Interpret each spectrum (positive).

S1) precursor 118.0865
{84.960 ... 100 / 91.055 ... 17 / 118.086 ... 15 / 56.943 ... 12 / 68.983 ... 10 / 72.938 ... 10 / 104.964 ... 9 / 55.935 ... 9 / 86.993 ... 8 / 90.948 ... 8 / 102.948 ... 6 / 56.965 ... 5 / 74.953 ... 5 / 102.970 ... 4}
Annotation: Best ion formula, uncertain: C5H12NO2+. This spectrum alone may not be enough to confirm it. Some main peaks are unassigned, so the spectrum may be mixed. Retention 12.5 min.

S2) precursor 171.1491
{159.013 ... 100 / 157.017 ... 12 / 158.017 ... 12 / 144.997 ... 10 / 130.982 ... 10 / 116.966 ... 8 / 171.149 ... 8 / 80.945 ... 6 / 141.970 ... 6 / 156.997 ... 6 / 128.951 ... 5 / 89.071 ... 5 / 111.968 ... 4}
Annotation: Best ion formula, uncertain: C9H19N2O+. This spectrum alone may not be enough to confirm it. Some main peaks are unassigned, so the spectrum may be mixed. Retention 12.5 min.

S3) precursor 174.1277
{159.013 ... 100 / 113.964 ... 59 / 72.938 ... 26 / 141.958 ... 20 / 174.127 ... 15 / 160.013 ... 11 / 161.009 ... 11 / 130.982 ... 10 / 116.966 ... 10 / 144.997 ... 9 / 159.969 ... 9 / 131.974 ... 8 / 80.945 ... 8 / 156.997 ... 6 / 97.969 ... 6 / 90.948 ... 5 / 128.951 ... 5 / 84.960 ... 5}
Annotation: Best ion formula, uncertain: C12H16N+. This spectrum alone may not be enough to confirm it. Some main peaks are unassigned, so the spectrum may be mixed. Retention 12.5 min.

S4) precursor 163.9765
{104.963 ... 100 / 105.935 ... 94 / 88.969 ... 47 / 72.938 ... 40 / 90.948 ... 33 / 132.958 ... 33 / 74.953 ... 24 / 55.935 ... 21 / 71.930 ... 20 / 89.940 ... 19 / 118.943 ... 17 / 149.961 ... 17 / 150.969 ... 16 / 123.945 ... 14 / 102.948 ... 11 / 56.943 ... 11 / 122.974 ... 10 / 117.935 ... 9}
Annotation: Likely inorganic or metal-containing ion. Retention 12.5 min.

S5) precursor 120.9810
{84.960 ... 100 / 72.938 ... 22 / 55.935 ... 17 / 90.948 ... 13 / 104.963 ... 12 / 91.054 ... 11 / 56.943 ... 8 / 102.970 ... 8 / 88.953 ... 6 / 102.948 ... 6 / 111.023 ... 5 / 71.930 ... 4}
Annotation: Likely inorganic or metal-containing ion. Retention 12.5 min.

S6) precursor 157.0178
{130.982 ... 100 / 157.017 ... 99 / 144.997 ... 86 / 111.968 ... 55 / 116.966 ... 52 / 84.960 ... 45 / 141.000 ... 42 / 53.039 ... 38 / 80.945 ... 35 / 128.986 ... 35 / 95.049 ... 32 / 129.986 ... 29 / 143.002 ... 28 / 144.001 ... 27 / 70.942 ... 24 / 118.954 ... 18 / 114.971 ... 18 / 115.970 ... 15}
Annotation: Likely inorganic or metal-containing ion. Retention 12.5 min.

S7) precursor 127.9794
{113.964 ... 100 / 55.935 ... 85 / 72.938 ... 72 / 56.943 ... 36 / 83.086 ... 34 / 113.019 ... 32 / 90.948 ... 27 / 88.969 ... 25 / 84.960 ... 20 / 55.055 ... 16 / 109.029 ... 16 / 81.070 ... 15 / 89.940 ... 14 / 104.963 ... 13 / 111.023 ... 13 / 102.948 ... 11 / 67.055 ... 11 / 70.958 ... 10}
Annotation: Likely iron adduct ion: FeC3H6NO+. Retention 12.5 min.

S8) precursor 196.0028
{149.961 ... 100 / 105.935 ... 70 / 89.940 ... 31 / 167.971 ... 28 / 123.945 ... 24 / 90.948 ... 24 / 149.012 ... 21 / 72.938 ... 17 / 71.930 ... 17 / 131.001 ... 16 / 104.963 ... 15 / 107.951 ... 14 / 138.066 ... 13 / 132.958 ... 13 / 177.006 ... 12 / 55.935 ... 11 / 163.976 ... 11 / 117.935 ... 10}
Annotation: Likely inorganic or metal-containing ion. Retention 12.5 min.

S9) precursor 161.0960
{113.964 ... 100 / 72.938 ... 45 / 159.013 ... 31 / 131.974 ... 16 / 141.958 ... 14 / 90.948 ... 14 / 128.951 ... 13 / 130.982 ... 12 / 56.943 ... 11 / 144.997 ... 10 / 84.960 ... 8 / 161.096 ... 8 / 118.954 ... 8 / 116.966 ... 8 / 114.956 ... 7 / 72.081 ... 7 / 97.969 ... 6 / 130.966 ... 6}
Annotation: Best ion formula, uncertain: C11H13O+. May be an in-source fragment. Some main peaks are unassigned, so the spectrum may be mixed. Retention 12.5 min.

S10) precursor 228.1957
{95.086 ... 100 (C7H11+ (C6H15NO2 lost)) / 109.101 ... 87 (C8H13+ (C5H13NO2 lost)) / 83.086 ... 65 (C6H11+ (C7H15NO2 lost)) / 159.013 ... 65 / 81.070 ... 51 (C6H9+ (C7H17NO2 lost)) / 173.028 ... 45 / 69.071 ... 42 (C5H9+ (C8H17NO2 lost)) / 67.055 ... 41 (C5H7+ (C8H19NO2 lost)) / 57.071 ... 39 (C4H9+ (C9H17NO2 lost)) / 97.102 ... 38 (C7H13+ (C6H13NO2 lost)) / 91.055 ... 35 (C7H7+ (C6H19NO2 lost)) / 175.148 ... 34 (C13H19+ (2 H2O + NH3 lost)) / 200.918 ... 31 / 84.960 ... 29 / 55.055 ... 27 (C4H7+ (C9H19NO2 lost)) / 133.101 ... 22 (C10H13+ (C3H13NO2 lost)) / 183.912 ... 21 / 93.070 ... 21 (C7H9+ (C6H17NO2 lost))}
Annotation: C13H26NO2+; most likely C13H22O2 as [M+NH4]+. No structure assigned. Retention 12.5 min.

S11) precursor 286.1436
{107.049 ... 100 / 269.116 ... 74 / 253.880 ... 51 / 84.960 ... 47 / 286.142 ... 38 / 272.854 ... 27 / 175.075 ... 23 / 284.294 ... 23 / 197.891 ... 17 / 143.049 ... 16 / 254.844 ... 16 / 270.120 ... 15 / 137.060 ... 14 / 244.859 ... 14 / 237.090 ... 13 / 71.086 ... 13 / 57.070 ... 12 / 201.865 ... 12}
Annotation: Composition C17H20NO3+; not identified further. Retention 12.5 min.

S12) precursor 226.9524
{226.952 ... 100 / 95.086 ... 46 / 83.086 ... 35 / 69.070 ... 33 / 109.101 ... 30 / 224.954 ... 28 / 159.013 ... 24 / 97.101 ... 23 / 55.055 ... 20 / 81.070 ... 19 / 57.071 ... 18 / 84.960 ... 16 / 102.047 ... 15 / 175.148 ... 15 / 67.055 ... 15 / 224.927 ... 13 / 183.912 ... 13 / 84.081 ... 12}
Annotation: No confident match or formula. Retention 12.5 min.

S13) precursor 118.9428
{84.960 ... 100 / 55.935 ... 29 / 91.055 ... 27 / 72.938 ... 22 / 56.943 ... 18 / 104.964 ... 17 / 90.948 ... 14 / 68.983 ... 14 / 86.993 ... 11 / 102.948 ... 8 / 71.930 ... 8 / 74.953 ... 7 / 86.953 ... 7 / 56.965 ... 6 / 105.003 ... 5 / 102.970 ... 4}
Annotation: Likely inorganic or metal-containing ion. Retention 12.5 min.

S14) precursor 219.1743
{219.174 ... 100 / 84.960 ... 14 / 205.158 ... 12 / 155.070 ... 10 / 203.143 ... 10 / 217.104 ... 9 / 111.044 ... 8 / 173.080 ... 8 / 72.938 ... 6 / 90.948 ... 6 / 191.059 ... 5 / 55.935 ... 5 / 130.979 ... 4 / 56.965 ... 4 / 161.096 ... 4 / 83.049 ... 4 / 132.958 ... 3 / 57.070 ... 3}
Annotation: Composition C15H23O+; not identified further. Retention 12.6 min.

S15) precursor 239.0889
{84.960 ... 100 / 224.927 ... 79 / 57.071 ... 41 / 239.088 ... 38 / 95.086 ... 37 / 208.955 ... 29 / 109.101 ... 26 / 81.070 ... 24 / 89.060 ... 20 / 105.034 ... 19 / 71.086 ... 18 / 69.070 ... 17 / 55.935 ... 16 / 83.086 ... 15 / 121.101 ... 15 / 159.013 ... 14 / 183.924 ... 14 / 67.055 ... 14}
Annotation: Best ion formula, uncertain: C10H16NaO5+. This spectrum alone may not be enough to confirm it. Retention 12.6 min.

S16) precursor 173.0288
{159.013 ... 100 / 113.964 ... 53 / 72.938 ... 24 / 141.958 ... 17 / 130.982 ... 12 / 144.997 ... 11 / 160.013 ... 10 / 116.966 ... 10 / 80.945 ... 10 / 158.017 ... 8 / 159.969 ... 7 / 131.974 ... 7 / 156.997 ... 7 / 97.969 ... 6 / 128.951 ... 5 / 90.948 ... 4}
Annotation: Likely inorganic or metal-containing ion. Retention 12.6 min.

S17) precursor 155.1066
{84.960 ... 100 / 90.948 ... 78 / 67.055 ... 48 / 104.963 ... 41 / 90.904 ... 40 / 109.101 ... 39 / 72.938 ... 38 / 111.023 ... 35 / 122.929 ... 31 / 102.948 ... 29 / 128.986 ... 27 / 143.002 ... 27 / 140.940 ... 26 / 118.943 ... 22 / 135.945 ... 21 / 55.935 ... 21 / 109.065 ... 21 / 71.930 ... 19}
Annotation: C9H15O2+; most likely C9H14O2 as [M+H]+. No structure assigned. Some main peaks are unassigned, so the spectrum may be mixed. Retention 12.6 min.

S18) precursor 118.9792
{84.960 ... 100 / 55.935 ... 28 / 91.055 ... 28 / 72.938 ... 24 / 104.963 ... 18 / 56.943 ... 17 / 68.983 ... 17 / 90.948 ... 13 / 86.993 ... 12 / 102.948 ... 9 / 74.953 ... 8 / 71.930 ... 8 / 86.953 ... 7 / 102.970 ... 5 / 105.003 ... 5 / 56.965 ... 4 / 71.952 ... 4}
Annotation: Likely inorganic or metal-containing ion. Retention 12.6 min.

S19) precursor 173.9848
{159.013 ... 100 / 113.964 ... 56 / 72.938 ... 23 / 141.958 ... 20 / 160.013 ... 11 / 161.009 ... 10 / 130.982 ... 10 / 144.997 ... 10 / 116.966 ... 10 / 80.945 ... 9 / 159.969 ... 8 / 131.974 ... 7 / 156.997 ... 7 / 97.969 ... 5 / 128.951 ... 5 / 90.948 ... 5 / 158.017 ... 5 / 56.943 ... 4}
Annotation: Likely inorganic or metal-containing ion. Retention 12.6 min.

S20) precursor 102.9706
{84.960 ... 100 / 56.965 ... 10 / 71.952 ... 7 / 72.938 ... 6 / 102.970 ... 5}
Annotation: Likely inorganic or metal-containing ion. Retention 12.6 min.

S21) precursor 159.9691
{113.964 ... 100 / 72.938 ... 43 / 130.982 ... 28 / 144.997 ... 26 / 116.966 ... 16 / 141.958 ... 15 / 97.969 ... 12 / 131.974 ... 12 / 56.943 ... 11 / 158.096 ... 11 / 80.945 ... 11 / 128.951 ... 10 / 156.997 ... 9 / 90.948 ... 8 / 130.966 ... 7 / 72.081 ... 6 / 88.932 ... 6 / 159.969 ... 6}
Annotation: Likely inorganic or metal-containing ion. Retention 12.6 min.

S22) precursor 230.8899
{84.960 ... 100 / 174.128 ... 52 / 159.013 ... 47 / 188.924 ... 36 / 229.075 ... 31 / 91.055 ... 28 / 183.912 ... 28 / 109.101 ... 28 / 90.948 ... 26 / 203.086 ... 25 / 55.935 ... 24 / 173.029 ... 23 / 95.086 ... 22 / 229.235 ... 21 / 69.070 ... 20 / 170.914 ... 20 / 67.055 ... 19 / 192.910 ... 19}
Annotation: Unassigned. Retention 12.7 min.

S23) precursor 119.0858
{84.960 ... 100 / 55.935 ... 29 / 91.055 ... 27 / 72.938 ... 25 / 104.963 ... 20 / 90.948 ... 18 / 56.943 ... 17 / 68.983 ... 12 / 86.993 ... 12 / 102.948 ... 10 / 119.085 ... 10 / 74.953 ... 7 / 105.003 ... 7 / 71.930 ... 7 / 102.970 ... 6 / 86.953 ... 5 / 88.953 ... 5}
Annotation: Best ion formula, uncertain: C9H11+. May be an in-source fragment. Some main peaks are unassigned, so the spectrum may be mixed. Retention 12.7 min.

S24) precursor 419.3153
{71.086 ... 100 (C5H11+) / 149.023 ... 68 (C8H5O3+) / 85.102 ... 58 (C6H13+) / 57.071 ... 57 (C4H9+) / 72.089 ... 9 / 374.981 ... 7 / 84.960 ... 6 / 271.907 ... 6 / 198.141 ... 6 / 397.409 ... 5 / 358.196 ... 5}
Annotation: C26H43O4+; most likely C26H42O4 as [M+H]+. No structure assigned. Retention 12.7 min.
Candidates for C26H42O4 [M+H]+, with the chance of each: 0.30 Diisononyl phthalate, CC(C)CCCCCCOC(=O)c1ccccc1C(=O)OCCCCCCC(C)C | 0.05 Bis(3,5,5-trimethylhexyl) phthalate, CC(CCOC(=O)c1ccccc1C(=O)OCCC(C)CC(C)(C)C)CC(C)(C)C | 0.03 bis(2,4-dimethylheptyl) benzene-1,2-dicarboxylate, CCCC(C)CC(C)COC(=O)c1ccccc1C(=O)OCC(C)CC(C)CCC | 0.62 not listed

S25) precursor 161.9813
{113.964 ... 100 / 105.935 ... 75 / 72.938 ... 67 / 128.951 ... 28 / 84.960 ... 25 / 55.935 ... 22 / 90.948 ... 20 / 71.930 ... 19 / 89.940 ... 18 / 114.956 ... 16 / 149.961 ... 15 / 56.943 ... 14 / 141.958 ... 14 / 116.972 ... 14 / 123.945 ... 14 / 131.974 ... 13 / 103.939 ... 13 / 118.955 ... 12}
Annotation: Likely inorganic or metal-containing ion. Retention 12.7 min.

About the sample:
Organism: Nelumbo nucifera
Instrument: Q Exactive
Study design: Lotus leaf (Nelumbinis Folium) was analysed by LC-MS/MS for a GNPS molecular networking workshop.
Method: Q Exactive
Material: leaf
Data set: Workshop molecular network
